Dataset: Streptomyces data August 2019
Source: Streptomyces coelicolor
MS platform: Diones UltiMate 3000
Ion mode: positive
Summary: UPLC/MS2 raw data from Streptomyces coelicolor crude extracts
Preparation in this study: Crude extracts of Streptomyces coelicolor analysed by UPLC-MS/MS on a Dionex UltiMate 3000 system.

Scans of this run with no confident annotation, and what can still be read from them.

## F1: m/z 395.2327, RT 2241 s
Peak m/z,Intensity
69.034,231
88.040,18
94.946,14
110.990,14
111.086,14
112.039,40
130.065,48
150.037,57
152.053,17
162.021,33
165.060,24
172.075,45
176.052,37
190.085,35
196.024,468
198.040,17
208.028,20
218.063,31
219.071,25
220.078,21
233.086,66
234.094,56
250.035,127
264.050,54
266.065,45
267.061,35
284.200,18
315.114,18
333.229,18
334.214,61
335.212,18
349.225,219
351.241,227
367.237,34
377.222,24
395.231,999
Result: The ion is C24H31N2O3+. This scan alone may not settle the call.

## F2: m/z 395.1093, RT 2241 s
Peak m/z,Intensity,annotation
69.034,500,C4H5O+
112.039,62,C5H6NO2+
130.050,70,C5H8NO3+
130.065,129,C9H8N+
144.080,88,C10H10N+
147.080,57,C10H11O+
150.037,137,C8H8NS+
162.021,66,C5H8NO3S+
172.075,140,C11H10NO+
176.052,83,C10H10NS+
190.086,95,C11H12NO2+
196.024,999,C9H10NS2+
218.063,104,C12H12NOS+
220.078,56,C12H14NOS+
233.086,119,C13H15NOS+•
234.094,93,C13H16NOS+
250.034,371,C12H12NOS2+
264.050,82,C13H14NOS2+
267.062,107,C12H15N2OS2+
334.216,213,
349.226,664,
351.242,616,
377.220,98,
Result: Likely formula C18H22N2O4S2 ([M+H]+, ion C18H23N2O4S2+). This scan alone may not settle the call. (p = 0.79)

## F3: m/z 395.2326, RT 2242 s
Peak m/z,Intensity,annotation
69.034,157,C4H5O+
69.070,17,C5H9+
88.040,18,C3H6NO2+
91.877,29,
112.040,18,C5H6NO2+
118.065,16,C8H8N+
130.050,18,C5H8NO3+
130.065,65,C9H8N+
144.080,15,C10H10N+
150.037,53,
152.051,18,
162.022,23,
165.061,18,
172.075,51,C11H10NO+
176.053,19,
190.085,42,C11H12NO2+
196.024,308,
204.047,26,
208.028,20,
218.061,18,
219.072,24,
221.073,15,
233.086,25,
234.094,35,
250.035,91,
264.051,23,
266.065,28,
284.198,24,C19H26NO+
318.099,18,
323.250,21,
334.215,71,C23H28NO+ (loss of CH3NO2)
349.226,260,C23H29N2O+ (loss of CH2O2)
351.241,272,C23H31N2O+ (loss of CO2)
367.235,29,C23H31N2O2+ (loss of CO)
377.221,34,C24H29N2O2+ (loss of H2O)
395.231,999,precursor
Result: The ion is C24H31N2O3+. This scan alone may not settle the call. (p = 0.95)

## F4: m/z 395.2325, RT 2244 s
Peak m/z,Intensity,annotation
53.901,9,
67.055,14,C5H7+
67.059,9,
68.985,10,
69.034,131,C4H5O+
95.049,13,C6H7O+
130.065,72,C9H8N+
144.081,17,C10H10N+
150.036,64,
172.075,48,C11H10NO+
174.055,13,C10H8NO2+
175.957,11,
176.053,36,
190.085,44,C11H12NO2+
196.024,185,
197.032,14,
204.047,30,
208.027,22,
218.063,23,
218.931,12,
221.073,13,
233.086,20,
250.036,58,
264.050,16,
267.063,17,
284.199,48,C19H26NO+
295.181,12,C19H23N2O+
323.245,21,
334.215,73,C23H28NO+ (loss of CH3NO2)
347.038,11,
349.227,286,C23H29N2O+ (loss of CH2O2)
351.242,270,C23H31N2O+ (loss of CO2)
367.235,21,C23H31N2O2+ (loss of CO)
377.221,26,C24H29N2O2+ (loss of H2O)
395.231,999,precursor
Result: Tentative composition C24H31N2O3+. (p = 0.53)

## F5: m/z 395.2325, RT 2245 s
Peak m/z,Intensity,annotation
69.034,63,C4H5O+
91.877,15,
130.065,55,C9H8N+
144.081,26,C10H10N+
150.037,53,
152.052,14,
158.044,12,
172.075,53,C11H10NO+
176.053,29,
188.106,14,C12H14NO+
190.086,36,C11H12NO2+
196.024,87,
204.047,19,
208.027,10,
218.063,17,
221.074,12,
233.087,12,
234.093,11,
250.035,30,
266.065,11,
284.200,35,C19H26NO+
317.094,9,
323.247,16,C22H31N2+ (loss of C2O3)
333.231,21,C23H29N2+ (loss of CH2O3)
334.215,57,C23H28NO+ (loss of CH3NO2)
349.226,240,C23H29N2O+ (loss of CH2O2)
351.241,241,C23H31N2O+ (loss of CO2)
367.236,17,C23H31N2O2+ (loss of CO)
377.221,40,C24H29N2O2+ (loss of H2O)
395.231,999,precursor
Result: Tentative composition C24H31N2O3+. (p = 0.53)

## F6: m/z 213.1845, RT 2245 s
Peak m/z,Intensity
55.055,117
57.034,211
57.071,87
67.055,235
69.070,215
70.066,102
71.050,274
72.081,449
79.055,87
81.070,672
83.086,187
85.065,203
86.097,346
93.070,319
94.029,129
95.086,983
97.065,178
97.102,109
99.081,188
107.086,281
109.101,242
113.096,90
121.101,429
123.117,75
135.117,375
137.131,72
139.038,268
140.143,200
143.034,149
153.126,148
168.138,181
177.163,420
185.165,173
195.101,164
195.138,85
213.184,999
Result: Precursor loses 2 H2O to 177.163. By mass alone: 140.143 C9H18N+, 137.131 C10H17+, 123.117 C9H15+, 113.096 C7H13O+, 109.101 C8H13+, 99.081 C6H11O+, 97.102 C7H13+, 97.065 C6H9O+, 95.086 C7H11+, 85.065 C5H9O+, 83.086 C6H11+, 81.070 C6H9+, 71.050 C4H7O+, 69.070 C5H9+, 67.055 C5H7+, 57.071 C4H9+, 57.034 C3H5O+, 55.055 C4H7+. No confident formula. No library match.

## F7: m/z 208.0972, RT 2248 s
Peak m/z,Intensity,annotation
84.960,27,
120.081,999,C8H10N+ (loss of C3H4O3)
136.075,34,
162.091,128,C10H12NO+ (loss of CH2O2)
166.086,298,C9H12NO2+ (loss of C2H2O)
208.096,24,precursor
Result: Tentatively N-acetylphenylalanine, CC(=O)NC(Cc1ccccc1)C(=O)O (C11H13NO3, [M+H]+). Class: Carboxylic acids and derivatives. (p = 0.61).
Chance of each structure for C11H13NO3 [M+H]+: N-acetylphenylalanine, CC(=O)NC(Cc1ccccc1)C(=O)O 0.61 | not listed 0.39

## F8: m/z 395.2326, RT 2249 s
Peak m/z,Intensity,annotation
56.994,6,
69.034,56,C4H5O+
80.050,7,
108.874,6,
121.101,6,
129.903,6,
130.065,40,C9H8N+
144.080,12,C10H10N+
150.037,63,
152.052,15,
158.045,8,
172.076,33,C11H10NO+
176.053,42,
188.106,15,C12H14NO+
190.017,8,
190.084,33,
196.024,31,
204.048,19,
208.027,21,
218.063,12,
221.073,11,
250.035,11,
266.065,6,
267.171,6,
284.200,22,C19H26NO+
306.220,10,
321.234,9,
323.248,10,
333.230,17,C23H29N2+ (loss of CH2O3)
334.215,59,C23H28NO+ (loss of CH3NO2)
349.226,227,C23H29N2O+ (loss of CH2O2)
351.242,267,C23H31N2O+ (loss of CO2)
367.238,10,
377.221,37,C24H29N2O2+ (loss of H2O)
395.231,999,precursor
Result: Tentative composition C24H31N2O3+. (p = 0.53)
